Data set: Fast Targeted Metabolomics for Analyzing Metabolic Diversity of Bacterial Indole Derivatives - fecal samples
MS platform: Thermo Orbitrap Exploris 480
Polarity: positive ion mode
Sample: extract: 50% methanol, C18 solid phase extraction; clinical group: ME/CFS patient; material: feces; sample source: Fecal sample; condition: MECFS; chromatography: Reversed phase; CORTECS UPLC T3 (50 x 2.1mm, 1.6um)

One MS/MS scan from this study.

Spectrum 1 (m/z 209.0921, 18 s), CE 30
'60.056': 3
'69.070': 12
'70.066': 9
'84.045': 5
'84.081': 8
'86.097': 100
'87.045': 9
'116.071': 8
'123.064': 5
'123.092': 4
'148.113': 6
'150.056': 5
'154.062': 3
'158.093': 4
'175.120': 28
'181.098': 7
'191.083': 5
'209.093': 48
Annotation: Tentative composition C10H13N2O3+. This scan alone may not settle the call.
